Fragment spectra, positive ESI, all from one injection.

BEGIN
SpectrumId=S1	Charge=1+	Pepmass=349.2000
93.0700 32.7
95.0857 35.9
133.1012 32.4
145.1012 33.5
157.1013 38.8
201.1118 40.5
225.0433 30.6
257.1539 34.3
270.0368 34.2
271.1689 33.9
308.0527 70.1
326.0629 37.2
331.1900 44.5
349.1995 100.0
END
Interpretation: Tentative composition C20H29O5+. A better scan would help confirm this. Observed at 8.9 min.
Assigned peaks: 93.0700 = C7H9+; 95.0857 = C7H11+; 133.1012 = C10H13+; 145.1012 = C11H13+; 157.1013 = C12H13+; 201.1118 = C10H17O4+; 257.1539 = C17H21O2+ (C3H8O3 lost); 271.1689 = C18H23O2+ (C2H6O3 lost); 331.1900 = C20H27O4+ (H2O lost); 349.1995 = precursor

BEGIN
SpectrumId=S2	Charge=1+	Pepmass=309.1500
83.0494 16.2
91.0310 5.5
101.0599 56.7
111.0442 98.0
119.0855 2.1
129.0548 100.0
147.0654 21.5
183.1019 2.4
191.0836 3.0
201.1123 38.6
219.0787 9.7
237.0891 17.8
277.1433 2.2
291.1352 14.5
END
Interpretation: Fragments with one fitting formula: 147.0654 C6H11O4+, 129.0548 C6H9O3+, 111.0442 C6H7O2+, 101.0599 C5H9O2+, 83.0494 C5H7O+. No formula scored well. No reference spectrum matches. Observed at 8.9 min.

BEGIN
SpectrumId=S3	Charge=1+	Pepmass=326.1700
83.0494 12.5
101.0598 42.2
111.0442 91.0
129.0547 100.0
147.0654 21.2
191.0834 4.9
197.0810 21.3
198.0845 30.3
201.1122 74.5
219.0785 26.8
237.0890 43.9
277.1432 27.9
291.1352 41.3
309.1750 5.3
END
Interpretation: Fragments with one fitting formula: 147.0654 C6H11O4+, 129.0547 C6H9O3+, 111.0442 C6H7O2+, 101.0598 C5H9O2+, 83.0494 C5H7O+. No formula scored well. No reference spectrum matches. Observed at 8.9 min.

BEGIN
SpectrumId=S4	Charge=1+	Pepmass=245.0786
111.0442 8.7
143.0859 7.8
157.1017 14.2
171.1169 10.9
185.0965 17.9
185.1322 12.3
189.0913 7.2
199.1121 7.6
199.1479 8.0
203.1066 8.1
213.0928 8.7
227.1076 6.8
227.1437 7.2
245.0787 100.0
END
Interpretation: Tentative composition C12H14NaO4+. Observed at 8.9 min.
Assigned peaks: 111.0442 = C6H7O2+; 143.0859 = C11H11+; 245.0787 = precursor

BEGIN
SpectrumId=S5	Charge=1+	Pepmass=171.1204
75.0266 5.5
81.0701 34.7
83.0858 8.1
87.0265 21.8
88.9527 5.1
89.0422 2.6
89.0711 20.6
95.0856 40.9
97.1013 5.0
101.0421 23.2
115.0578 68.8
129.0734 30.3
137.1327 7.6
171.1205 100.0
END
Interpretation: Likely formula C10H18S ([M+H]+, ion C10H19S+). Observed at 9.0 min.
Assigned peaks: 75.0266 = C3H7S+ (C7H12 lost); 81.0701 = C6H9+ (C4H10S lost); 83.0858 = C6H11+ (C4H8S lost); 87.0265 = C4H7S+ (C6H12 lost); 95.0856 = C7H11+ (C3H8S lost); 97.1013 = C7H13+ (C3H6S lost); 101.0421 = C5H9S+ (C5H10 lost); 115.0578 = C6H11S+ (C4H8 lost); 129.0734 = C7H13S+ (C3H6 lost); 137.1327 = C10H17+ (H2S lost); 171.1205 = precursor

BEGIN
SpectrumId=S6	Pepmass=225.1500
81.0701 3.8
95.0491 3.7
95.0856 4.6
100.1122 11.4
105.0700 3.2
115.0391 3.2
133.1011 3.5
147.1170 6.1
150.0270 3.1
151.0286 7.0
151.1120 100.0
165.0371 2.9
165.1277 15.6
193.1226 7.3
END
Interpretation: Mass differences fit C2H4O2 to 165.1277. Fragments with one fitting formula: 165.1277 C11H17O+, 151.1120 C10H15O+, 147.1170 C11H15+. No formula scored well. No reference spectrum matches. Observed at 9.0 min.

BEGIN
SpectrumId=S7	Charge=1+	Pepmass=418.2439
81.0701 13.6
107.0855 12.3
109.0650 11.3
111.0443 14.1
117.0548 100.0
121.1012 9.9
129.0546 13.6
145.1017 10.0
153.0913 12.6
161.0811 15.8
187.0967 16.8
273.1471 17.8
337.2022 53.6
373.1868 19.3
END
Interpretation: Likely formula C20H32O8 ([M+NH4]+, ion C20H36NO8+). A better scan would help confirm this. Observed at 9.0 min.
Assigned peaks: 81.0701 = C6H9+; 107.0855 = C8H11+; 109.0650 = C7H9O+; 111.0443 = C6H7O2+; 117.0548 = C5H9O3+; 121.1012 = C9H13+; 129.0546 = C6H9O3+; 145.1017 = C11H13+; 153.0913 = C9H13O2+; 161.0811 = C7H13O4+; 187.0967 = C9H15O4+; 337.2022 = C19H29O5+ (CH7NO3 lost); 373.1868 = C18H29O8+ (C2H7N lost)

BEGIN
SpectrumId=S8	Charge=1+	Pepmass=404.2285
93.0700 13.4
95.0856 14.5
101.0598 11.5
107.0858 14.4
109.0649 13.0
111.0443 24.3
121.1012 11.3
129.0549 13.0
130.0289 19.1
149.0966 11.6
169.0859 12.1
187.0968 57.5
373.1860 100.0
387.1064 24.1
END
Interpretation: Tentative composition C19H34NO8+. Observed at 9.0 min.
Assigned peaks: 93.0700 = C7H9+; 95.0856 = C7H11+; 101.0598 = C5H9O2+; 107.0858 = C8H11+; 109.0649 = C7H9O+; 111.0443 = C6H7O2+; 121.1012 = C9H13+; 129.0549 = C6H9O3+; 149.0966 = C10H13O+; 169.0859 = C9H13O3+; 187.0968 = C9H15O4+; 373.1860 = C18H29O8+ (CH5N lost)

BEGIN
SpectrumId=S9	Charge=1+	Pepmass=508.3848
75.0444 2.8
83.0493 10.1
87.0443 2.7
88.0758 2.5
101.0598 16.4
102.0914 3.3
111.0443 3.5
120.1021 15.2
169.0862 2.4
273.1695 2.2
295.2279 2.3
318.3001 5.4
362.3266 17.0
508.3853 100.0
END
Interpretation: Mass differences fit C6H10O4 to 362.3266. Tentative formulas, best first: C26H54NO8+, score 0.80. If C26H54NO8+: fragment formulas: 362.3266 C20H44NO4+, 318.3001 C18H40NO3+, 273.1695 C14H25O5+, 169.0862 C9H13O3+, 111.0443 C6H7O2+, 101.0598 C5H9O2+, 87.0443 C4H7O2+, 83.0493 C5H7O+, 75.0444 C3H7O2+. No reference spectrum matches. Observed at 9.0 min.

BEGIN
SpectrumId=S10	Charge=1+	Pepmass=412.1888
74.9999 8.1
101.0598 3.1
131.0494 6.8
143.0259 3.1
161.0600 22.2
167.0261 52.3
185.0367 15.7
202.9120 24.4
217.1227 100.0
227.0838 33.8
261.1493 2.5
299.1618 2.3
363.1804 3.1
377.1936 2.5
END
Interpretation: Likely formula C21H27ClO5 ([M+NH4]+, ion C21H31ClNO5+). Observed at 9.1 min.
Assigned peaks: 74.9999 = C3H4Cl+; 131.0494 = C9H7O+; 161.0600 = C10H9O2+; 167.0261 = C9H8ClO+; 185.0367 = C9H10ClO2+; 217.1227 = C14H17O2+; 227.0838 = C12H16ClO2+

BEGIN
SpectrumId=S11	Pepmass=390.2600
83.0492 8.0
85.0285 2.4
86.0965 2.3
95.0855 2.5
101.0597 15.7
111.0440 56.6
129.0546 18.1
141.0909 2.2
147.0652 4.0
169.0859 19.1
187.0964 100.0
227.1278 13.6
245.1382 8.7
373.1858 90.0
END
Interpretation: Fragments with one fitting formula: 129.0546 C6H9O3+, 111.0440 C6H7O2+, 101.0597 C5H9O2+, 83.0492 C5H7O+. No formula scored well. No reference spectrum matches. Observed at 9.1 min.

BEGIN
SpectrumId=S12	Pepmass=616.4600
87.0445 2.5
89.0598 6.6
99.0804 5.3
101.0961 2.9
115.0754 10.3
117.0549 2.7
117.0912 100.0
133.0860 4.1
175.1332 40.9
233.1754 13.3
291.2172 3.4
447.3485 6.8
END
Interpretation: Fragments with one fitting formula: 117.0912 C6H13O2+, 115.0754 C6H11O2+, 99.0804 C6H11O+, 89.0598 C4H9O2+. Tentative formulas, best first: C34H66NO6S+, score 0.21. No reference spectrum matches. Observed at 9.1 min.

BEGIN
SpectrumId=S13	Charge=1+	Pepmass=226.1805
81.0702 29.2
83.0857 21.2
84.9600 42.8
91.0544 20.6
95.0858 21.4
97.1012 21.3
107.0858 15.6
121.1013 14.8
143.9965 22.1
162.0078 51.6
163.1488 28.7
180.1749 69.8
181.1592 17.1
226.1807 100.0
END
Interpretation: Tentative composition C13H24NO2+. Observed at 9.1 min.
Assigned peaks: 81.0702 = C6H9+; 83.0857 = C6H11+; 91.0544 = C7H7+; 95.0858 = C7H11+; 97.1012 = C7H13+; 107.0858 = C8H11+; 121.1013 = C9H13+; 163.1488 = C12H19+ (CH5NO2 lost); 180.1749 = C12H22N+ (CH2O2 lost); 181.1592 = C12H21O+ (CH3NO lost); 226.1807 = precursor

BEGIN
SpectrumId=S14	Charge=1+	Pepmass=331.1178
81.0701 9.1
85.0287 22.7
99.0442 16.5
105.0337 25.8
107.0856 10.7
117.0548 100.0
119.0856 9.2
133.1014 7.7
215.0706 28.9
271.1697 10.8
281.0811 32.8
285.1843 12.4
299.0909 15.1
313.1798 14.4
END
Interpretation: Likely formula C18H18O6 ([M+H]+, ion C18H19O6+). Observed at 9.1 min.
Assigned peaks: 81.0701 = C6H9+; 85.0287 = C4H5O2+; 99.0442 = C5H7O2+; 105.0337 = C7H5O+; 107.0856 = C8H11+; 117.0548 = C5H9O3+; 119.0856 = C9H11+; 133.1014 = C10H13+; 215.0706 = C13H11O3+; 281.0811 = C17H13O4+ (CH6O2 lost); 299.0909 = C17H15O5+ (CH4O lost)

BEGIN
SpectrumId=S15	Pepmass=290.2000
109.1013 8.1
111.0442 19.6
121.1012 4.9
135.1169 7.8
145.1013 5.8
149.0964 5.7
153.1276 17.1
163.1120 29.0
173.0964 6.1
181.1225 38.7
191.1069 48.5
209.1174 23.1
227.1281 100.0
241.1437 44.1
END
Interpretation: Fragments with one fitting formula: 153.1276 C10H17O+, 109.1013 C8H13+. No formula scored well. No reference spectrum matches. Observed at 9.1 min.

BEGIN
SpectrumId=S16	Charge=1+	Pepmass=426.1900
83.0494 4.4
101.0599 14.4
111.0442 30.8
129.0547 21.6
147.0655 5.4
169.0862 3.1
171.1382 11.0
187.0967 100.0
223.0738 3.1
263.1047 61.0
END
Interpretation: Likely formula C18H29ClO8 ([M+NH4]+, ion C18H33ClNO8+). Another ion of the same compound would help confirm this. Observed at 9.2 min.
Assigned peaks: 83.0494 = C5H7O+; 101.0599 = C5H9O2+; 111.0442 = C6H7O2+; 129.0547 = C6H9O3+; 147.0655 = C6H11O4+; 171.1382 = C10H19O2+; 187.0967 = C9H15O4+; 263.1047 = C12H20ClO4+

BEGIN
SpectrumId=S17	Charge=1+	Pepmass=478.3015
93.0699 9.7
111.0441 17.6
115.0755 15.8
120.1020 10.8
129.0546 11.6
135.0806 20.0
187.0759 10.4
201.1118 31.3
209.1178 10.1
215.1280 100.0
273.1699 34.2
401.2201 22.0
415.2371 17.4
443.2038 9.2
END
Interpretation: Likely formula C23H40O9 ([M+NH4]+, ion C23H44NO9+). Observed at 9.2 min.
Assigned peaks: 93.0699 = C7H9+; 111.0441 = C6H7O2+; 115.0755 = C6H11O2+; 129.0546 = C6H9O3+; 135.0806 = C9H11O+; 187.0759 = C12H11O2+; 201.1118 = C10H17O4+; 209.1178 = C12H17O3+; 215.1280 = C11H19O4+; 273.1699 = C14H25O5+

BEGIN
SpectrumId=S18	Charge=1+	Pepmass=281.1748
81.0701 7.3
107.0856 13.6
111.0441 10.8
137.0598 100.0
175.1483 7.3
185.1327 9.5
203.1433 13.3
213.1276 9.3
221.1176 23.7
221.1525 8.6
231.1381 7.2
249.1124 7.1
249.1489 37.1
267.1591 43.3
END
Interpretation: Likely formula C16H24O4 ([M+H]+, ion C16H25O4+). Observed at 9.2 min.
Assigned peaks: 81.0701 = C6H9+; 107.0856 = C8H11+; 111.0441 = C6H7O2+; 137.0598 = C8H9O2+; 175.1483 = C13H19+; 185.1327 = C14H17+ (C2H8O4 lost); 203.1433 = C14H19O+ (C2H6O3 lost); 213.1276 = C15H17O+ (CH8O3 lost); 221.1176 = C13H17O3+ (C3H8O lost); 231.1381 = C15H19O2+ (CH6O2 lost); 249.1489 = C15H21O3+ (CH4O lost); 267.1591 = C15H23O4+ (CH2 lost)

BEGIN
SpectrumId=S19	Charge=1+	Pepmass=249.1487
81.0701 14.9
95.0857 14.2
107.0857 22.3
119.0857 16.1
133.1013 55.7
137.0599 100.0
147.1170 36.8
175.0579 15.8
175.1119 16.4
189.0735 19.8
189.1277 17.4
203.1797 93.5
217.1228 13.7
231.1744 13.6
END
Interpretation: Likely formula C15H20O3 ([M+H]+, ion C15H21O3+). Observed at 9.2 min.
Assigned peaks: 81.0701 = C6H9+; 95.0857 = C7H11+; 107.0857 = C8H11+; 119.0857 = C9H11+; 133.1013 = C10H13+; 137.0599 = C8H9O2+; 147.1170 = C11H15+; 175.1119 = C12H15O+ (C3H6O2 lost); 189.1277 = C13H17O+ (C2H4O2 lost); 217.1228 = C14H17O2+ (CH4O lost)

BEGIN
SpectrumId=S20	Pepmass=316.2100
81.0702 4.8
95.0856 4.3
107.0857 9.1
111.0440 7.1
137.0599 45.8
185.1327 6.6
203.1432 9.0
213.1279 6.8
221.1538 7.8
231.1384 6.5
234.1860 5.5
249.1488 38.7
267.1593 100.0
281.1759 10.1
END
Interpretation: Fragments with one fitting formula: 111.0440 C6H7O2+, 107.0857 C8H11+. No formula scored well. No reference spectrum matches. Observed at 9.3 min.

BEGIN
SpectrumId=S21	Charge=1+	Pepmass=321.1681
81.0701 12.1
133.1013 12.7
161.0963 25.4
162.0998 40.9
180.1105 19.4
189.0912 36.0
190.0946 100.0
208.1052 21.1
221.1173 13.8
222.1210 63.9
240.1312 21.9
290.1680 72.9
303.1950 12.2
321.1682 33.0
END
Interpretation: Tentative composition C16H26NaO5+. A better scan would help confirm this. Observed at 9.3 min.

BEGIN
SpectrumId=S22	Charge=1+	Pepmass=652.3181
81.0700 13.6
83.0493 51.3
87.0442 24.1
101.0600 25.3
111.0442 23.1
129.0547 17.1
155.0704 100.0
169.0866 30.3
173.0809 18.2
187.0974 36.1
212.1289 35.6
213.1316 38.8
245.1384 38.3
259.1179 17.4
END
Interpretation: The ion is C29H50NO15+. A better scan would help confirm this. Observed at 9.3 min.
Assigned peaks: 81.0700 = C6H9+; 83.0493 = C5H7O+; 87.0442 = C4H7O2+; 101.0600 = C5H9O2+; 111.0442 = C6H7O2+; 129.0547 = C6H9O3+; 155.0704 = C8H11O3+; 169.0866 = C9H13O3+; 173.0809 = C8H13O4+; 187.0974 = C9H15O4+; 212.1289 = C11H18NO3+; 245.1384 = C12H21O5+; 259.1179 = C12H19O6+

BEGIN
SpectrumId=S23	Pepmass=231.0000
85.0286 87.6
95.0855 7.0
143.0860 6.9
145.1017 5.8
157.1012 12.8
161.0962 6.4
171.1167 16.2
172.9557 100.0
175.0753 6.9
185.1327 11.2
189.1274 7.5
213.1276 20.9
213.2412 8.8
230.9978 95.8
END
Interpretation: Likely formula C10H8Cl2O2 ([M+H]+, ion C10H9Cl2O2+). Observed at 9.3 min.
Assigned peaks: 85.0286 = C4H5O2+; 172.9557 = C7H3Cl2O+ (C3H6O lost); 230.9978 = precursor
Candidates for C10H8Cl2O2 [M+H]+, with the chance of each: 6% 1-(2,4-dichlorophenyl)butane-1,3-dione, CC(=O)CC(=O)c1ccc(Cl)cc1Cl; 5% 1-(2,6-dichlorophenyl)butane-1,3-dione, CC(=O)CC(=O)c1c(Cl)cccc1Cl; 89% other

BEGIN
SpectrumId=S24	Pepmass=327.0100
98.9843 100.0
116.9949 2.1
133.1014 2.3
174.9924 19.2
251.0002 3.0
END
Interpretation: Tentative composition C9H19Cl3O4P+. Observed at 9.3 min.
Candidates for C9H18Cl3O4P [M+H]+, with the chance of each: 38% Tris(2-chloropropyl) phosphate, CC(Cl)COP(=O)(OCC(C)Cl)OCC(C)Cl; 17% Tris(1-chloro-2-propyl)phosphate, CC(CCl)OP(=O)(OC(C)CCl)OC(C)CCl; 6% bis(1-chloropropan-2-yl) 2-chloropropyl phosphate, CC(Cl)COP(=O)(OC(C)CCl)OC(C)CCl; 4% 1-chloropropan-2-yl bis(2-chloropropyl) phosphate, CC(Cl)COP(=O)(OCC(C)Cl)OC(C)CCl; 4% Tris(3-chloropropyl) phosphate, O=P(OCCCCl)(OCCCCl)OCCCCl; 31% other

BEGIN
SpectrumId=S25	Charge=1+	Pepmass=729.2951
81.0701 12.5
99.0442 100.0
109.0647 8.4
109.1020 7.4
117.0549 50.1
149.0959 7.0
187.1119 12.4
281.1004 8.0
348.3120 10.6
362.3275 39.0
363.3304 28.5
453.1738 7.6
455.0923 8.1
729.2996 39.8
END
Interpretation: Likely formula C32H50O17 ([M+Na]+, ion C32H50NaO17+). Class: Carboxylic acids and derivatives. A better scan would help confirm this. Observed at 9.4 min.
Assigned peaks: 81.0701 = C6H9+; 99.0442 = C5H7O2+; 109.0647 = C7H9O+; 109.1020 = C8H13+; 117.0549 = C5H9O3+; 149.0959 = C10H13O+; 187.1119 = C13H15O+; 281.1004 = C12H18NaO6+; 453.1738 = C20H30NaO10+; 729.2996 = precursor
Candidates for C32H50O17 [M+Na]+, with the chance of each: 14% CC(O)CC(=O)OC(C)CC(=O)OC(C)CC(=O)OC(C)CC(=O)OC(C)CC(=O)OC(C)CC(=O)OC(C)CC(=O)OC(C)CC(=O)O (in silico); 86% other

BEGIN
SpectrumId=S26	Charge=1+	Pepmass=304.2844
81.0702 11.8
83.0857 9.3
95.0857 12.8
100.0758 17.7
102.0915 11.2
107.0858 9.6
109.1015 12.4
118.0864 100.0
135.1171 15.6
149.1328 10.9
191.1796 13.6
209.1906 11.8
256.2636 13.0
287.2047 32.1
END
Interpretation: Tentative composition C17H38NO3+. A better scan would help confirm this. Observed at 9.4 min.
Assigned peaks: 81.0702 = C6H9+; 83.0857 = C6H11+; 95.0857 = C7H11+; 100.0758 = C5H10NO+; 102.0915 = C5H12NO+; 107.0858 = C8H11+; 109.1015 = C8H13+; 118.0864 = C5H12NO2+; 135.1171 = C10H15+; 149.1328 = C11H17+; 191.1796 = C14H23+; 209.1906 = C14H25O+ (C3H13NO2 lost); 256.2636 = C16H34NO+ (CH4O2 lost)

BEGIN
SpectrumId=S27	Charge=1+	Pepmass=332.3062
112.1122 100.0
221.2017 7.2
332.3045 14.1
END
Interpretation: Tentative composition C21H38N3+. Observed at 9.4 min.
Assigned peaks: 112.1122 = C7H14N+; 221.2017 = C14H25N2+; 332.3045 = precursor

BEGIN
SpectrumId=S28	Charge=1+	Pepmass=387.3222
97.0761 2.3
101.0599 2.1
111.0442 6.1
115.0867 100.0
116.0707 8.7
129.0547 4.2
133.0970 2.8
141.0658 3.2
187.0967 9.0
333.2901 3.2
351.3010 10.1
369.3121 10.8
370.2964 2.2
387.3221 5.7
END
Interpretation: [M+H]+ of C21H42N2O4; a weak lead is 3-hydroxyhexadecanoyl ornithine, CCCCCCCCCCCCCC(O)CC(=O)NC(CCCN)C(=O)O or something close to it. Observed at 9.4 min.
Assigned peaks: 111.0442 = C6H7O2+; 115.0867 = C5H11N2O+; 116.0707 = C5H10NO2+; 129.0547 = C6H9O3+; 187.0967 = C9H15O4+; 351.3010 = C21H39N2O2+ (2 H2O lost); 369.3121 = C21H41N2O3+ (H2O lost); 387.3221 = precursor
Candidates for C21H42N2O4 [M+H]+, with the chance of each: 61% 3-hydroxyhexadecanoyl ornithine, CCCCCCCCCCCCCC(O)CC(=O)NC(CCCN)C(=O)O; 39% other

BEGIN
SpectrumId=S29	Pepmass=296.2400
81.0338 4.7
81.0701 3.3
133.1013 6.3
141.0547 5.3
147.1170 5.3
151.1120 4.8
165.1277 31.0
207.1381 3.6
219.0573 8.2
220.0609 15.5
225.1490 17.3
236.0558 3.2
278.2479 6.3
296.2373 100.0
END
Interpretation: Fragments with one fitting formula: 81.0701 C6H9+, 81.0338 C5H5O+. No formula scored well. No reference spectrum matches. Observed at 9.4 min.

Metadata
Source given for the study: environmental samples
Acquired on: Q Exactive
Sample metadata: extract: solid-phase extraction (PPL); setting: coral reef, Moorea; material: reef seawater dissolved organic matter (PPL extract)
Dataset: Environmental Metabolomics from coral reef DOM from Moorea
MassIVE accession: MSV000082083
